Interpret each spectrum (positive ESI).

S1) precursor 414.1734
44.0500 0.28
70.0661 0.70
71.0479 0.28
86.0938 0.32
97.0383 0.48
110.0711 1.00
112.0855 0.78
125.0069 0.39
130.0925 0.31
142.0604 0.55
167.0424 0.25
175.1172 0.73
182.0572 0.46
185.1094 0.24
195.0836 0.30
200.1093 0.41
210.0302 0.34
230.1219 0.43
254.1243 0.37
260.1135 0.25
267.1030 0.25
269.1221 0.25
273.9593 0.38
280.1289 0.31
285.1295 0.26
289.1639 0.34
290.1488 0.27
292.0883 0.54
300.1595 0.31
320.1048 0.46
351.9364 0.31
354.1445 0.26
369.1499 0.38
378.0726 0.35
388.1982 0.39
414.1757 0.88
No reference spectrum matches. Formula: undetermined. Precursor loses C5H7NO3 to 285.1295. By mass alone: 142.0604 C5H8N3O2+, 44.0500 C2H6N+. Observed at 4.0 min.

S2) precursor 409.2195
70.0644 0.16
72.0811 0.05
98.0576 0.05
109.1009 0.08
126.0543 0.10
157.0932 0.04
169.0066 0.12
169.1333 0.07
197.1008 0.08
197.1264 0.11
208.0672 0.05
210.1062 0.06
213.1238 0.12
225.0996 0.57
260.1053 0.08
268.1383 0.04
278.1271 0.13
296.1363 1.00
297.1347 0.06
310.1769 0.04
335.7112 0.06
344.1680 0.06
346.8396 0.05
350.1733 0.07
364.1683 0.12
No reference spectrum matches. Formula: undetermined. By mass alone: 169.1333 C9H17N2O+, 109.1009 C8H13+, 72.0811 C4H10N+, 70.0644 C4H8N+. Observed at 4.1 min.

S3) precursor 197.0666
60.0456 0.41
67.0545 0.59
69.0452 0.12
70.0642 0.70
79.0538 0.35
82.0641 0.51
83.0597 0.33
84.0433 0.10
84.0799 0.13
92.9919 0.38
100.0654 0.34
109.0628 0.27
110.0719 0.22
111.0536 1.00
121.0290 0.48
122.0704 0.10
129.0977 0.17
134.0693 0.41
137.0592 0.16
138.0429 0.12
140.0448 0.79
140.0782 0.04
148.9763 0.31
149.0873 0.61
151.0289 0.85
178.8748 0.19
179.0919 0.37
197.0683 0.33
Best ion formula, uncertain: C7H9N4O3+. The call may need more than this one scan. Observed at 4.1 min.

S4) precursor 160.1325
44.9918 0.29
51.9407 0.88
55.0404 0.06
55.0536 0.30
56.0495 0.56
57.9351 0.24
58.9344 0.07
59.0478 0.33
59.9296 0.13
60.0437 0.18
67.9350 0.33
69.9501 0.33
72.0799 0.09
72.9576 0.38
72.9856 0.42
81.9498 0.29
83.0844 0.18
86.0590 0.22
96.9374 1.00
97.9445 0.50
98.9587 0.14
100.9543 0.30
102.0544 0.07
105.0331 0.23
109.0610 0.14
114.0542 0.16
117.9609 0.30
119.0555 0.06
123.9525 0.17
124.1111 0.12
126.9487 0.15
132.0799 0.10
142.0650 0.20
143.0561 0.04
Best ion formula, uncertain: C8H18NO2+. Some main peaks are unassigned, so the spectrum may be mixed. Observed at 4.1 min.

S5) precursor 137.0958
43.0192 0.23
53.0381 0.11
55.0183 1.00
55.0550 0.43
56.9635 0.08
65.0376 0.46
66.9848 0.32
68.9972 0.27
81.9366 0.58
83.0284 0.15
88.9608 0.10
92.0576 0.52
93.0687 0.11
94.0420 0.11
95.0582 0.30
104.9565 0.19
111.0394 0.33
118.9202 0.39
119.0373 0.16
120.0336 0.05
Best ion formula, uncertain: C9H13O+. Some main peaks are unassigned, so the spectrum may be mixed. Observed at 4.2 min.

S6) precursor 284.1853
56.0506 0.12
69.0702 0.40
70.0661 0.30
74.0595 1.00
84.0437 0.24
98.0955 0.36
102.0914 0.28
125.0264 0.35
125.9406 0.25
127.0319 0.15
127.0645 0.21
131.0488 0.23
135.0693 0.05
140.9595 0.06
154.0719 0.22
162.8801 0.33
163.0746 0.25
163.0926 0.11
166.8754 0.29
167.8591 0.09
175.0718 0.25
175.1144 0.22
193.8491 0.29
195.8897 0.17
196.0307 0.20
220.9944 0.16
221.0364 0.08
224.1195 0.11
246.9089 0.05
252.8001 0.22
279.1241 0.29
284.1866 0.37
The ion is C15H26NO4+. Observed at 4.3 min.

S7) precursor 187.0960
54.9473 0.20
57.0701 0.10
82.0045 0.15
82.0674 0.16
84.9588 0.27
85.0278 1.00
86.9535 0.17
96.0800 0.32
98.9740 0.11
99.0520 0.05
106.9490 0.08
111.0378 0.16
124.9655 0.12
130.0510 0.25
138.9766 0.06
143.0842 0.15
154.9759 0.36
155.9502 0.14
Best ion formula, uncertain: C9H15O4+. Some main peaks are unassigned, so the spectrum may be mixed. Observed at 4.3 min.

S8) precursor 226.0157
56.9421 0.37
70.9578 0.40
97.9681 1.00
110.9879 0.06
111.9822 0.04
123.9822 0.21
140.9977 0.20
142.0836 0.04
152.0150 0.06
Likely inorganic or metal-containing ion. Observed at 4.3 min.

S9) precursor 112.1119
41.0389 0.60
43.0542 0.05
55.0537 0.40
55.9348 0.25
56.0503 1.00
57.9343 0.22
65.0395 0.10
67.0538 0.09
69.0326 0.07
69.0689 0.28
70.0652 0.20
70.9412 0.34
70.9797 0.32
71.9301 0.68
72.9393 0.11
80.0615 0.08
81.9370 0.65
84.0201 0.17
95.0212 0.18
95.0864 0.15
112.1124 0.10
The ion is C7H14N+. Another ion of the same compound would help confirm this. Some main peaks are unassigned, so the spectrum may be mixed. Observed at 4.4 min.

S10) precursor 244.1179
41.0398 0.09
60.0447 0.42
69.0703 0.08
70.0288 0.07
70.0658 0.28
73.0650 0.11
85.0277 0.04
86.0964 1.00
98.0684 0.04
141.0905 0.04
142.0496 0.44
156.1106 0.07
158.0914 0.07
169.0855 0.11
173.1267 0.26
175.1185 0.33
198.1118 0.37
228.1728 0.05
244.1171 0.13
Best ion formula, uncertain: C11H18NO5+. Observed at 4.4 min.
Fragment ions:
- 60.0447: C2H6NO+
- 69.0703: C5H9+
- 70.0288: C3H4NO+
- 70.0658: C4H8N+
- 73.0650: C4H9O+
- 85.0277: C4H5O2+
- 86.0964: C5H12N+
- 141.0905: C8H13O2+
- 142.0496: C6H8NO3+
- 169.0855: C9H13O3+
- 198.1118: C10H16NO3+
- 244.1171: precursor

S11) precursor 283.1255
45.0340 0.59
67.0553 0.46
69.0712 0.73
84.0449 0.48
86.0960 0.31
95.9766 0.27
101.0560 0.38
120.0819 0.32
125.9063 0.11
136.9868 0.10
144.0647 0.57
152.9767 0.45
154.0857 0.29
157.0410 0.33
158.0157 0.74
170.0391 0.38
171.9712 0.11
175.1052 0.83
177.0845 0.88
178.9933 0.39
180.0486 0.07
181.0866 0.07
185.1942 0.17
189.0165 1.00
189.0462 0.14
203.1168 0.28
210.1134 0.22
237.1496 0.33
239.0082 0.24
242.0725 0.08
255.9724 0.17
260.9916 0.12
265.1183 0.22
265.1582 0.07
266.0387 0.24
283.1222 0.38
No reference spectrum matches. Formula: undetermined. By mass alone: 144.0647 C6H10NO3+, 86.0960 C5H12N+, 84.0449 C4H6NO+, 45.0340 C2H5O+. Observed at 4.4 min.

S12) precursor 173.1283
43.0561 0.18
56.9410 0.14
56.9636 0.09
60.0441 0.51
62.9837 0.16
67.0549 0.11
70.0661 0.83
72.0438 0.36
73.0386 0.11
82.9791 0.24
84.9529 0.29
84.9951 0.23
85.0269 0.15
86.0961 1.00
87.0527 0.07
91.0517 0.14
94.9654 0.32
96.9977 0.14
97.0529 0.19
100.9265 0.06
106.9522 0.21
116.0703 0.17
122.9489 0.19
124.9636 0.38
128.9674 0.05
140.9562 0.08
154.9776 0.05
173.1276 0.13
Ion C8H17N2O2+, likely [M+H]+ of C8H16N2O2; structure open. Observed at 4.4 min.

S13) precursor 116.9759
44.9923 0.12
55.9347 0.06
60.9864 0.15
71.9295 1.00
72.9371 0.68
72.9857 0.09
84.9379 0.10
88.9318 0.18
Likely inorganic or metal-containing ion. Observed at 4.4 min.

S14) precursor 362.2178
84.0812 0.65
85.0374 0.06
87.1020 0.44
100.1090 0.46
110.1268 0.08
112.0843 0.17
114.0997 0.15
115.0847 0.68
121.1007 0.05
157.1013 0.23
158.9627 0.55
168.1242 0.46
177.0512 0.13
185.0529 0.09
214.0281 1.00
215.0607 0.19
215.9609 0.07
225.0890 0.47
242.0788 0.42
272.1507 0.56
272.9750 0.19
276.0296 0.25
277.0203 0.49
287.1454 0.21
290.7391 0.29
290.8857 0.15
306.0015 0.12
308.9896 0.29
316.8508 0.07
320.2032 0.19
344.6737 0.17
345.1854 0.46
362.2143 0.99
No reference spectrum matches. Formula: undetermined. By mass alone: 157.1013 C12H13+, 121.1007 C9H13+, 84.0812 C5H10N+. Observed at 4.4 min.

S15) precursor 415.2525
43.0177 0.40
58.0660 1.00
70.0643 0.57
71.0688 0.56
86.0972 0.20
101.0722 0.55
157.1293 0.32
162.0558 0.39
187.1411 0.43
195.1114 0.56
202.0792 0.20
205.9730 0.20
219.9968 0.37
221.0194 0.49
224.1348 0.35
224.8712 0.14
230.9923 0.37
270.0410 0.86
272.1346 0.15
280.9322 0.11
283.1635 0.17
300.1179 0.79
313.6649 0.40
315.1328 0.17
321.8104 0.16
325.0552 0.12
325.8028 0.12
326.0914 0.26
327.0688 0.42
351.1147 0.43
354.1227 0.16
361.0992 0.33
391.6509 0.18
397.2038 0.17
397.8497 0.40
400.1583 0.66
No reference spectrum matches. Formula: undetermined. By mass alone: 70.0643 C4H8N+, 43.0177 C2H3O+. Observed at 4.5 min.

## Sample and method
Organism or sample type: Homo sapiens
Instrument: 6545 Q-TOF LC/MS
Sample: method: reversed-phase LC; dose: 5 uL injection
Study: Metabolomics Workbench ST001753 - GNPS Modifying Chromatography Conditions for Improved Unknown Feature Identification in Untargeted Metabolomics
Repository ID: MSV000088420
